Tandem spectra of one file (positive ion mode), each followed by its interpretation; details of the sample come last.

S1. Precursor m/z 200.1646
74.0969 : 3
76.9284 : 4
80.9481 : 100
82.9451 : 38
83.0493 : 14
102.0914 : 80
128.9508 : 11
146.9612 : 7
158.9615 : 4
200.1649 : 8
Ion formula C11H22NO2+; adduct and structure open. Some main peaks are unassigned, so the spectrum may be mixed. tR 84 s.

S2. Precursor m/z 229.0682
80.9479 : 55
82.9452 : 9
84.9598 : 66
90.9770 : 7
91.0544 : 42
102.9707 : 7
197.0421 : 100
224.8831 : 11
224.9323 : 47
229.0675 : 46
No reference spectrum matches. No confident formula. Neutral losses: CH4O to 197.0421. Low-mass fragments fit 91.0544 C7H7+. tR 86 s.

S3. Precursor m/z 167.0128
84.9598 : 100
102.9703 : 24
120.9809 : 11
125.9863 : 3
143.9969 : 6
Reads as calcium adduct ion (CaC5H7N2O2+). tR 87 s.

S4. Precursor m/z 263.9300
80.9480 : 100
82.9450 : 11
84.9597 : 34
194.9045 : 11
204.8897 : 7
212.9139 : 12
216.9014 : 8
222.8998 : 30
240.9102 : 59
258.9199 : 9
Reads as inorganic or metal-containing ion. tR 88 s.

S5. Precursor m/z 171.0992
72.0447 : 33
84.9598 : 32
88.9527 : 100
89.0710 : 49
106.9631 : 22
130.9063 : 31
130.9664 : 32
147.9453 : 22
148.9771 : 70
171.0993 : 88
Ion formula C7H16NaO3+; adduct and structure open. This ion alone may not settle the call. Some main peaks are unassigned, so the spectrum may be mixed. tR 88 s.

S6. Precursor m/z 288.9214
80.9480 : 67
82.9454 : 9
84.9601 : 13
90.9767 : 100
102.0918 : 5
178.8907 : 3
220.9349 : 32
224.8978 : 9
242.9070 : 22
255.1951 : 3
Reads as inorganic or metal-containing ion. tR 89 s.

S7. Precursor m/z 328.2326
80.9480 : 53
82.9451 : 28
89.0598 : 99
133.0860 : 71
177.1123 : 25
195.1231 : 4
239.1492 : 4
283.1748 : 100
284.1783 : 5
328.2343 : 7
Tentatively CCOCCOCCOCCOCCOCCOCCO (C14H30O7, [M+NH4]+). Likely class: Organooxygen compounds. tR 89 s.
Peak formulas, by exact mass: 89.0598 = C4H9O2+ | 133.0860 = C6H13O3+ | 177.1123 = C8H17O4+ | 239.1492 = C10H23O6+ (C4H11NO lost) | 283.1748 = C12H27O7+ (C2H7N lost) | 328.2343 = C14H34NO7+ precursor
Candidates for C14H30O7 [M+NH4]+, with the chance of each: CCOCCOCCOCCOCCOCCOCCO: 61% | not listed: 39%

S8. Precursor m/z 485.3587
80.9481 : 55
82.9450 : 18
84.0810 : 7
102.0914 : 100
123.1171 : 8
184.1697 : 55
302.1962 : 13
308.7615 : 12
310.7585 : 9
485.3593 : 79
Tentatively CC1(C)CC(OC(=O)CCC(=O)OC2CC(C)(C)N(CCO)C(C)(C)C2)CC(C)(C)N1CCO (C26H48N2O6, [M+H]+). tR 90 s.
Peak formulas, by exact mass: 84.0810 = C5H10N+ | 102.0914 = C5H12NO+ | 123.1171 = C9H15+ | 184.1697 = C11H22NO+ | 302.1962 = C15H28NO5+ | 485.3593 = C26H49N2O6+ precursor
Candidates for C26H48N2O6 [M+H]+, with the chance of each: CC1(C)CC(OC(=O)CCC(=O)OC2CC(C)(C)N(CCO)C(C)(C)C2)CC(C)(C)N1CCO: 66% | CCON1C(C)(C)CC(OC(=O)CCC(=O)OC2CC(C)(C)N(OCC)C(C)(C)C2)CC1(C)C: 4% | not listed: 30%

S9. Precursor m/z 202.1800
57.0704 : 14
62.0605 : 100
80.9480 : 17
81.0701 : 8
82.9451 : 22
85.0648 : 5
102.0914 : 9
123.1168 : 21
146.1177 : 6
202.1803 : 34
[M+H]+ of C11H23NO2, probably 4-Hydroxy-1-(2-hydroxyethyl)-2,2,6,6-tetramethylpiperidine, CC1(C)CC(O)CC(C)(C)N1CCO. tR 90 s.
Peak formulas, by exact mass: 57.0704 = C4H9+ | 62.0605 = C2H8NO+ | 81.0701 = C6H9+ | 85.0648 = C5H9O+ | 102.0914 = C5H12NO+ | 123.1168 = C9H15+ (C2H9NO2 lost) | 146.1177 = C7H16NO2+ (C4H8 lost) | 202.1803 = C11H24NO2+ precursor
Candidates for C11H23NO2 [M+H]+, with the chance of each: 4-Hydroxy-1-(2-hydroxyethyl)-2,2,6,6-tetramethylpiperidine, CC1(C)CC(O)CC(C)(C)N1CCO: 84% | not listed: 16%

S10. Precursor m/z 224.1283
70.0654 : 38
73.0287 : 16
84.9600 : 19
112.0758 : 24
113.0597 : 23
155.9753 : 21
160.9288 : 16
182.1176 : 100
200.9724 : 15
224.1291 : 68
Tentative composition C12H18NO3+. A better scan would help confirm this. tR 92 s.
Peak formulas, by exact mass: 70.0654 = C4H8N+ | 73.0287 = C3H5O2+ | 112.0758 = C6H10NO+ | 113.0597 = C6H9O2+ | 182.1176 = C10H16NO2+ (C2H2O lost) | 224.1291 = C12H18NO3+ precursor

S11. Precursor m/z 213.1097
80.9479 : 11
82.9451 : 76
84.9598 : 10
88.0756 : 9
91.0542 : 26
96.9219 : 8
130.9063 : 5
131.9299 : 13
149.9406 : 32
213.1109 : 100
Reads as inorganic or metal-containing ion. A better scan would help confirm this. tR 92 s.

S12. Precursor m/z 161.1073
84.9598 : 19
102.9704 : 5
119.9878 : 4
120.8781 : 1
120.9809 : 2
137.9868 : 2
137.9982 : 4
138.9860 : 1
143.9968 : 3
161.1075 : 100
Tentative composition C10H13N2+. A better scan would help confirm this. tR 93 s.

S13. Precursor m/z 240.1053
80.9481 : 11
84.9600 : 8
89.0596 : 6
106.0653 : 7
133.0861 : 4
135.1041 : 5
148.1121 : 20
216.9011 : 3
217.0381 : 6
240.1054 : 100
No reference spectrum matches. No confident formula. Low-mass fragments fit 148.1121 C10H14N+, 106.0653 C7H8N+, 89.0596 C4H9O2+. tR 95 s.

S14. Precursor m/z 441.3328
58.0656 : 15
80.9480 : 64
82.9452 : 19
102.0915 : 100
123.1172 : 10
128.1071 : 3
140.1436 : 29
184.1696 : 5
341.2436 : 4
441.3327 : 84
C24H45N2O5+; most likely C24H44N2O5 as [M+H]+. No structure assigned. tR 95 s.
Peak formulas, by exact mass: 58.0656 = C3H8N+ | 102.0915 = C5H12NO+ | 123.1172 = C9H15+ | 140.1436 = C9H18N+ | 184.1696 = C11H22NO+ | 441.3327 = C24H45N2O5+ precursor

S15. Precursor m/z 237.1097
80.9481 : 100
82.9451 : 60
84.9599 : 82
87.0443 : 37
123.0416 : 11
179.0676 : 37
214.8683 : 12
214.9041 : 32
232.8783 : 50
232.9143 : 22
Tentative composition C9H13N6O2+. This ion alone may not settle the call. Some main peaks are unassigned, so the spectrum may be mixed. tR 96 s.

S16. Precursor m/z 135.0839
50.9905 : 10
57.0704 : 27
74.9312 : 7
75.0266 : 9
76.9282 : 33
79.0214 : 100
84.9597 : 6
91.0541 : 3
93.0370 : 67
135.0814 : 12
C6H15OS+; most likely C6H14OS as [M+H]+. No structure assigned. tR 96 s.
Peak formulas, by exact mass: 50.9905 = H3OS+ (C6H12 lost) | 57.0704 = C4H9+ (C2H6OS lost) | 75.0266 = C3H7S+ (C3H8O lost) | 79.0214 = C2H7OS+ (C4H8 lost) | 93.0370 = C3H9OS+ (C3H6 lost)

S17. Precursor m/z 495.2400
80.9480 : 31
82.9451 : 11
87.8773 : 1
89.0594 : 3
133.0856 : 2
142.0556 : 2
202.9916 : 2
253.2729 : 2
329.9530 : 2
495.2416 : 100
Tentative composition C20H40NaO12+. This ion alone may not settle the call. tR 98 s.

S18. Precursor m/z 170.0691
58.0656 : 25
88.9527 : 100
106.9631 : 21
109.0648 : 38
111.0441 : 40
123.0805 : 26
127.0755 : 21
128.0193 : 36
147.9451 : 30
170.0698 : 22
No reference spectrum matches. No confident formula. Low-mass fragments fit 58.0656 C3H8N+. tR 99 s.

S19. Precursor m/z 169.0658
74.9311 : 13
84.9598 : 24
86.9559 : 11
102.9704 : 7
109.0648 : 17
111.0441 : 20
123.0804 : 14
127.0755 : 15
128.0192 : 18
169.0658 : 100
Tentative composition C7H14NaOS+. This ion alone may not settle the call. tR 99 s.

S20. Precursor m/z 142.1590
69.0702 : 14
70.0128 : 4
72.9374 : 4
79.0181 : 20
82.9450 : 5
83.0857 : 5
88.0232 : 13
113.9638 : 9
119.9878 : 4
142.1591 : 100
Ion formula C9H20N+; adduct and structure open. tR 100 s.

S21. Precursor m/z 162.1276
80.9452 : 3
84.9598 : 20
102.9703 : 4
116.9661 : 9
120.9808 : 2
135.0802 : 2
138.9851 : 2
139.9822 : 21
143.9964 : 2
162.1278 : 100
Reads as inorganic or metal-containing ion. tR 100 s.

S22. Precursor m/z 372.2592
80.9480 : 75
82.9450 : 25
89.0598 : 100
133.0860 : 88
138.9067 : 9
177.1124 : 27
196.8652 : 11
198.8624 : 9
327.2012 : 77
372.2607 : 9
C16H38NO8+; most likely C16H34O8 as [M+NH4]+. No structure assigned. Likely class: Organooxygen compounds. tR 101 s.
Peak formulas, by exact mass: 89.0598 = C4H9O2+ | 133.0860 = C6H13O3+ | 177.1124 = C8H17O4+ | 327.2012 = C14H31O8+ (C2H7N lost) | 372.2607 = C16H38NO8+ precursor
Candidates for C16H34O8 [M+NH4]+, with the chance of each: CCOCCOCCOCCOCCOCCOCCOCCO: 30% | CCC(O)COCCOCCOCCOCCOCCOCCO: 5% | not listed: 65%

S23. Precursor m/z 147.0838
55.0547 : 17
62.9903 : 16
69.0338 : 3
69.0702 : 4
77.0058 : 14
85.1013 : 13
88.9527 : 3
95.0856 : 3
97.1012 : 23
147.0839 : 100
C7H15OS+; most likely C7H14OS as [M+H]+. No structure assigned. tR 102 s.
Peak formulas, by exact mass: 55.0547 = C4H7+ (C3H8OS lost) | 62.9903 = CH3OS+ (C6H12 lost) | 69.0338 = C4H5O+ (C3H10S lost) | 69.0702 = C5H9+ (C2H6OS lost) | 77.0058 = C2H5OS+ (C5H10 lost) | 85.1013 = C6H13+ (CH2OS lost) | 95.0856 = C7H11+ (H4OS lost) | 97.1012 = C7H13+ (H2OS lost) | 147.0839 = C7H15OS+ precursor

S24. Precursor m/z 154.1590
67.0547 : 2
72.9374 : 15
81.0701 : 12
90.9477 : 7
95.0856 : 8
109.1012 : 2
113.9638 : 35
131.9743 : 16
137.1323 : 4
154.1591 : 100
Tentative composition C10H20N+. tR 102 s.

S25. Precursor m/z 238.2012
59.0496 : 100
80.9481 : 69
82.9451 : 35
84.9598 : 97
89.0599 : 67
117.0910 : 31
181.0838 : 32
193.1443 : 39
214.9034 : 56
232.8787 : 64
Tentative composition C11H28NO4+. A better scan would help confirm this. tR 103 s.

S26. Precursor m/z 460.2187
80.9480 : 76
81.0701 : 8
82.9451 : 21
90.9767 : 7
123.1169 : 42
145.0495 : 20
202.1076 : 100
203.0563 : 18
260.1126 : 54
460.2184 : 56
Tentative composition C21H34NO10+. tR 103 s.
Peak formulas, by exact mass: 81.0701 = C6H9+ | 123.1169 = C9H15+ | 145.0495 = C6H9O4+ | 202.1076 = C9H16NO4+ | 203.0563 = C8H11O6+ | 260.1126 = C11H18NO6+ | 460.2184 = C21H34NO10+ precursor
Candidates for C21H33NO10 [M+H]+, with the chance of each: CC1(C)CC(OC(=O)CCC(=O)O)CC(C)(C)N1CCOC(=O)CCC(=O)OCC(=O)O (in silico): 11% | not listed: 89%

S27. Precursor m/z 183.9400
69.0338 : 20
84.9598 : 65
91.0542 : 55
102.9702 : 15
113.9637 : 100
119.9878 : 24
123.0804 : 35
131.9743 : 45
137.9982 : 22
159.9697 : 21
Reads as inorganic or metal-containing ion. tR 104 s.

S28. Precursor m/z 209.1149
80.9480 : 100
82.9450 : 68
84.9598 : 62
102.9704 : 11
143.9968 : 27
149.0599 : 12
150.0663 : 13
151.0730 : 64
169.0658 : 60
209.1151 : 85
Tentative composition C10H18NaO3+. The call may need more than this one scan. Some main peaks are unassigned, so the spectrum may be mixed. tR 104 s.

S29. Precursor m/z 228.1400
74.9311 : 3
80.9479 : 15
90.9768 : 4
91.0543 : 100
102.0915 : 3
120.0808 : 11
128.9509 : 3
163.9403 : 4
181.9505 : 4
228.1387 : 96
C15H18NO+; most likely C15H17NO as [M+H]+. No structure assigned. tR 104 s.
Peak formulas, by exact mass: 91.0543 = C7H7+ | 120.0808 = C8H10N+ | 228.1387 = C15H18NO+ precursor

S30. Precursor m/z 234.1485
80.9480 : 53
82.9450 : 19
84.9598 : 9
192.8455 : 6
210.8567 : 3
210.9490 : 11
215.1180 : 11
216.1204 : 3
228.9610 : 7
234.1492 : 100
Tentative composition C14H20NO2+. A better scan would help confirm this. tR 104 s.

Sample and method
Source given for the study: environmental samples
MS platform: Q Exactive
Preparation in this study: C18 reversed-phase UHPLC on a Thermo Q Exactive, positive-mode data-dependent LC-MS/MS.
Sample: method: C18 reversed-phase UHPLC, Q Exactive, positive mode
Project: EMP 500 Metabolomics
Keywords: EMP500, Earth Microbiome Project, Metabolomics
